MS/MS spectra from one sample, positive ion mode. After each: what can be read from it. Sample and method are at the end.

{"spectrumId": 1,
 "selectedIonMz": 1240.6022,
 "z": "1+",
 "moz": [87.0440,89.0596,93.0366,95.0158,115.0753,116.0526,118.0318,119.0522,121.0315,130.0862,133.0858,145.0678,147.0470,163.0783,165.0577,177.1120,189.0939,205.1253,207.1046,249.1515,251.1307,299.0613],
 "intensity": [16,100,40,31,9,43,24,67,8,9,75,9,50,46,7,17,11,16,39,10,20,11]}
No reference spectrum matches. No confident formula. Small ions: 130.0862 C6H12NO2+, 115.0753 C6H11O2+, 89.0596 C4H9O2+, 87.0440 C4H7O2+. RT = 9.7 min

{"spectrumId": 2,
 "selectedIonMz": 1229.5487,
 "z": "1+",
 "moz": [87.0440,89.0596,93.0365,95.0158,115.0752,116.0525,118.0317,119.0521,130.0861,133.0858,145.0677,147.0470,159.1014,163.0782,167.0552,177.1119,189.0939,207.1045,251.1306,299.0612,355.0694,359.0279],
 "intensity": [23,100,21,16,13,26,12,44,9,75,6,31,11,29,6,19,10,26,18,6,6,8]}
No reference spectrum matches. No confident formula. Small ions: 159.1014 C8H15O3+, 130.0861 C6H12NO2+, 115.0752 C6H11O2+, 89.0596 C4H9O2+, 87.0440 C4H7O2+. RT = 9.8 min

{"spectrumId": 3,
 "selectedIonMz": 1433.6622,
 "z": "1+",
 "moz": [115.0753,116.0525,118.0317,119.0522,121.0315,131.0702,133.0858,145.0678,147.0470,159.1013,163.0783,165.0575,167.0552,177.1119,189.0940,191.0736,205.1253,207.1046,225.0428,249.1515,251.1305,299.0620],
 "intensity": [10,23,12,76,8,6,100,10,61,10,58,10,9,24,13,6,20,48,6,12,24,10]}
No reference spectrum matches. No confident formula. Small ions: 159.1013 C8H15O3+, 131.0702 C6H11O3+, 115.0753 C6H11O2+. RT = 10.7 min

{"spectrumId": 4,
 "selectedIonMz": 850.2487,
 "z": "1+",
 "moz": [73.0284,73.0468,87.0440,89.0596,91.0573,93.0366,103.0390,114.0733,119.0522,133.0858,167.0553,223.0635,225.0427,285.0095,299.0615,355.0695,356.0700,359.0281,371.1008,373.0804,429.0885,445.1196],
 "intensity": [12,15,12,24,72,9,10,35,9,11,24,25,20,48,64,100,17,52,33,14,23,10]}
Likely siloxane background ion. RT = 10.4 min

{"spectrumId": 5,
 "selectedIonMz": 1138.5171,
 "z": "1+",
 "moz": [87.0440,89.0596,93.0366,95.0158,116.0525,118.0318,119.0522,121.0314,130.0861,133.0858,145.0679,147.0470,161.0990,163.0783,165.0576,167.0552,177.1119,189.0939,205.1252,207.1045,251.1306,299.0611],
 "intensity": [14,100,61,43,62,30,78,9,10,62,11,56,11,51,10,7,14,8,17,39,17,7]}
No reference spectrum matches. No confident formula. Small ions: 130.0861 C6H12NO2+, 89.0596 C4H9O2+, 87.0440 C4H7O2+. RT = 10.3 min

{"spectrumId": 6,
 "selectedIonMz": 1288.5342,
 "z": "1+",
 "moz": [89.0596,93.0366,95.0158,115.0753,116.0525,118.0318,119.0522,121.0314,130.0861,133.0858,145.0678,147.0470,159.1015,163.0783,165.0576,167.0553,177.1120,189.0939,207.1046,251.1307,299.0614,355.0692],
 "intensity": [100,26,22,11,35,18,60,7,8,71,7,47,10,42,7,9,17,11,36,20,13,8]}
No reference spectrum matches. No confident formula. Small ions: 159.1015 C8H15O3+, 130.0861 C6H12NO2+, 115.0753 C6H11O2+, 89.0596 C4H9O2+. RT = 10.7 min

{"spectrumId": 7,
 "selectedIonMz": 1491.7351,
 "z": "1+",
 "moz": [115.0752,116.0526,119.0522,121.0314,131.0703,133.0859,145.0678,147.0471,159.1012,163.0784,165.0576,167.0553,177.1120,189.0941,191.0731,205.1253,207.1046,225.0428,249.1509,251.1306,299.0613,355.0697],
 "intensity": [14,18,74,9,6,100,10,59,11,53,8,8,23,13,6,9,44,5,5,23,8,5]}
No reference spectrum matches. No confident formula. Small ions: 159.1012 C8H15O3+, 131.0703 C6H11O3+, 115.0752 C6H11O2+. RT = 10.1 min

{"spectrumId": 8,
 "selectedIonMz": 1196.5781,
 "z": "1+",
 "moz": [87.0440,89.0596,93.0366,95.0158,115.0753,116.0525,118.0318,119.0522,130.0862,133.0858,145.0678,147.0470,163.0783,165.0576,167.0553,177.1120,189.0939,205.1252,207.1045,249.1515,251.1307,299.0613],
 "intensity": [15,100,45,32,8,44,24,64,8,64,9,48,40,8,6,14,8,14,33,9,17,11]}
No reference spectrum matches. No confident formula. Small ions: 130.0862 C6H12NO2+, 115.0753 C6H11O2+, 89.0596 C4H9O2+, 87.0440 C4H7O2+. RT = 9.8 min

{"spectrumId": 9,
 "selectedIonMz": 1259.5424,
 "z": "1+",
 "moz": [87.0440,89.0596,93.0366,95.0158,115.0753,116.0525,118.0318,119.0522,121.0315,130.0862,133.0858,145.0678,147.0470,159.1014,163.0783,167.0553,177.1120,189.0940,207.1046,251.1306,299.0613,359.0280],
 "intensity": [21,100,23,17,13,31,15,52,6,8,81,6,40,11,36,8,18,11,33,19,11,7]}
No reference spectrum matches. No confident formula. Small ions: 159.1014 C8H15O3+, 130.0862 C6H12NO2+, 115.0753 C6H11O2+, 89.0596 C4H9O2+, 87.0440 C4H7O2+. RT = 10.2 min

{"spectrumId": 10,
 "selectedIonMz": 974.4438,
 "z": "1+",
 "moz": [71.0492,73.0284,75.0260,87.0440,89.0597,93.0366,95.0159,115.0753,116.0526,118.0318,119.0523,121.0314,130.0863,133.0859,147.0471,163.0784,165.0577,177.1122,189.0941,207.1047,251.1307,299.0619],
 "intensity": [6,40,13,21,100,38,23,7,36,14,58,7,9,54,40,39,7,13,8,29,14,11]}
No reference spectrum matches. No confident formula. Small ions: 130.0863 C6H12NO2+, 115.0753 C6H11O2+, 89.0597 C4H9O2+, 87.0440 C4H7O2+, 73.0284 C3H5O2+, 71.0492 C4H7O+. RT = 9.7 min

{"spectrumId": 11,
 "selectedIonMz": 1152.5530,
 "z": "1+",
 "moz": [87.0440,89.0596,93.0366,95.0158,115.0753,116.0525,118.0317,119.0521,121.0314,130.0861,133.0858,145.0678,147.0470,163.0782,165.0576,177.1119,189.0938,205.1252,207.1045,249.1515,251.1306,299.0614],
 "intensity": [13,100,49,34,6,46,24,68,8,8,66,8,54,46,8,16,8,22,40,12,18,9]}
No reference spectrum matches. No confident formula. Small ions: 130.0861 C6H12NO2+, 115.0753 C6H11O2+, 89.0596 C4H9O2+, 87.0440 C4H7O2+. RT = 9.8 min

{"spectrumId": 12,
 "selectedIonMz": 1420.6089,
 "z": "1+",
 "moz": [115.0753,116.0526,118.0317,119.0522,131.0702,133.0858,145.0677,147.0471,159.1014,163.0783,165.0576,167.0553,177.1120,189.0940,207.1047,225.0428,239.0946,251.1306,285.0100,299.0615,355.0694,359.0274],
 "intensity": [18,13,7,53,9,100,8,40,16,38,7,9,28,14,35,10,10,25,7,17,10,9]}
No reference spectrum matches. No confident formula. Small ions: 159.1014 C8H15O3+, 131.0702 C6H11O3+, 115.0753 C6H11O2+. RT = 10.7 min

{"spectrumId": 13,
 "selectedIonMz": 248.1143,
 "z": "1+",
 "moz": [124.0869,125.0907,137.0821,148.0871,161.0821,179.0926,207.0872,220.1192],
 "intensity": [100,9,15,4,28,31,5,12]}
Tentative composition C11H14N5O2+. RT = 10.7 min.
Peak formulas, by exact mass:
  220.1192 = C10H14N5O+ (loss of CO)
  207.0872 = C9H11N4O2+ (loss of C2H3N)
  179.0926 = C8H11N4O+ (loss of C3H3NO)
  161.0821 = C8H9N4+ (loss of C3H5NO2)
  148.0871 = C8H10N3+
  137.0821 = C6H9N4+
  124.0869 = C6H10N3+

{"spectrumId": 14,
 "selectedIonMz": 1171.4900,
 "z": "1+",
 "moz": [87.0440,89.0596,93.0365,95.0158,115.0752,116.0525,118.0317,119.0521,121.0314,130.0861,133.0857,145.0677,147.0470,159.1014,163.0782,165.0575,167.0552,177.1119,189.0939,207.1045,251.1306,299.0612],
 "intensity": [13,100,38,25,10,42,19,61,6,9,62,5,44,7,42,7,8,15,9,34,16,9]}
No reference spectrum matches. No confident formula. Small ions: 159.1014 C8H15O3+, 130.0861 C6H12NO2+, 115.0752 C6H11O2+, 89.0596 C4H9O2+, 87.0440 C4H7O2+. RT = 10.3 min

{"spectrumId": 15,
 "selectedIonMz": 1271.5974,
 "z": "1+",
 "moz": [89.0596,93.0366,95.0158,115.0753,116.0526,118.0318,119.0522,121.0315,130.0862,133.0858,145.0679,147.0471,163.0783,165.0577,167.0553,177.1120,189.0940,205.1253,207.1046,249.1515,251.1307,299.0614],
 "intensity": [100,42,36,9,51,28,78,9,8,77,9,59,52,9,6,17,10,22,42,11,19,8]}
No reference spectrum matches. No confident formula. Small ions: 130.0862 C6H12NO2+, 115.0753 C6H11O2+, 89.0596 C4H9O2+. RT = 10.2 min

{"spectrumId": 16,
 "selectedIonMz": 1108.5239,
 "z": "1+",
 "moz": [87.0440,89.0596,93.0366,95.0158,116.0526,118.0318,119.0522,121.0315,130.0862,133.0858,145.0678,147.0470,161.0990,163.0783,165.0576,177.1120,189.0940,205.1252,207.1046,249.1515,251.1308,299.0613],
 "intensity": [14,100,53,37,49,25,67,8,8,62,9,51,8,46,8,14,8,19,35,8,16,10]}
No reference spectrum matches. No confident formula. Small ions: 130.0862 C6H12NO2+, 89.0596 C4H9O2+, 87.0440 C4H7O2+. RT = 9.8 min

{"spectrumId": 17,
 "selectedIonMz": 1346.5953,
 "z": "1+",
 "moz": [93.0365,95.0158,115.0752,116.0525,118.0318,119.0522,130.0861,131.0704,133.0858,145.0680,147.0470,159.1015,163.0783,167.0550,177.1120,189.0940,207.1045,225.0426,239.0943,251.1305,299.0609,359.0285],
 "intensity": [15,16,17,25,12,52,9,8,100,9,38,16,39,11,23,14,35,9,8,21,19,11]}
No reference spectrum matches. No confident formula. Small ions: 159.1015 C8H15O3+, 131.0704 C6H11O3+, 130.0861 C6H12NO2+, 115.0752 C6H11O2+. RT = 10.2 min

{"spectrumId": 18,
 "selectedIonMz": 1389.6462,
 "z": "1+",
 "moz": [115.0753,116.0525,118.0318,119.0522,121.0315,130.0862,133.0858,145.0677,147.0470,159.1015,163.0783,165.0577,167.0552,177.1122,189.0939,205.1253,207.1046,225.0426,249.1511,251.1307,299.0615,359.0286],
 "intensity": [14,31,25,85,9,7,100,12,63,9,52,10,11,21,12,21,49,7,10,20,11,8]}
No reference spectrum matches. No confident formula. Small ions: 159.1015 C8H15O3+, 130.0862 C6H12NO2+, 115.0753 C6H11O2+. RT = 10.7 min

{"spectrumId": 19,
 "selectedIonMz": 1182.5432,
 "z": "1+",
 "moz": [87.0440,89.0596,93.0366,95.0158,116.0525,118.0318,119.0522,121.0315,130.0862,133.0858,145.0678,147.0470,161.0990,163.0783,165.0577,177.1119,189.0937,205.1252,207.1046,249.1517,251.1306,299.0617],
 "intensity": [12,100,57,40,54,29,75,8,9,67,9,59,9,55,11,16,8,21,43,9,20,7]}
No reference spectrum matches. No confident formula. Small ions: 130.0862 C6H12NO2+, 89.0596 C4H9O2+, 87.0440 C4H7O2+. RT = 10.3 min

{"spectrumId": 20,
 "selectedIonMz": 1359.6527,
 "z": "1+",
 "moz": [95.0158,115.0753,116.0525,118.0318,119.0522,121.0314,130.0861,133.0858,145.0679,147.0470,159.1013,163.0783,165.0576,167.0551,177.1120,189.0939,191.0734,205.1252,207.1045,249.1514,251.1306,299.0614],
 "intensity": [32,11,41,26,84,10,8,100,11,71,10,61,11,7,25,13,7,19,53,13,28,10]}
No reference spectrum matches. No confident formula. Small ions: 159.1013 C8H15O3+, 130.0861 C6H12NO2+, 115.0753 C6H11O2+. RT = 10.2 min

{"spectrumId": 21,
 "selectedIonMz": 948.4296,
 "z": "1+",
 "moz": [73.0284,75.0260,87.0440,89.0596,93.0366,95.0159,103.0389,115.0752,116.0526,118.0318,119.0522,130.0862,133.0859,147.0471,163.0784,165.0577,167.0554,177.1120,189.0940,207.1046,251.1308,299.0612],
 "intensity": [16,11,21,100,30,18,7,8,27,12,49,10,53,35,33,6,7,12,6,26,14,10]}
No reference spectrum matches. No confident formula. Small ions: 130.0862 C6H12NO2+, 115.0752 C6H11O2+, 103.0389 C4H7O3+, 89.0596 C4H9O2+, 87.0440 C4H7O2+, 73.0284 C3H5O2+. RT = 9.7 min

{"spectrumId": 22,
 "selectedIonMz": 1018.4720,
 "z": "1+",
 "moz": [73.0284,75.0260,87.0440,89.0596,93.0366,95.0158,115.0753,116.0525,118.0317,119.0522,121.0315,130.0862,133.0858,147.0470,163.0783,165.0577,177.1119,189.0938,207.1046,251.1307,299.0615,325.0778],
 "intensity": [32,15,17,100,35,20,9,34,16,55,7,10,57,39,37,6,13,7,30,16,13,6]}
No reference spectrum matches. No confident formula. Small ions: 130.0862 C6H12NO2+, 115.0753 C6H11O2+, 89.0596 C4H9O2+, 87.0440 C4H7O2+, 73.0284 C3H5O2+. RT = 9.6 min

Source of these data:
Source given for the study: built environment
Acquired on: Q Exactive
Preparation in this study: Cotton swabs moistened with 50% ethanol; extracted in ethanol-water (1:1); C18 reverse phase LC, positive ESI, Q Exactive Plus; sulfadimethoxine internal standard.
Sample: extract: 50% ethanol; method: C18 positive ESI Q Exactive Plus; material: metal surface swab; surface location: WomensRestroom_DoorHandle; setting: research building
Data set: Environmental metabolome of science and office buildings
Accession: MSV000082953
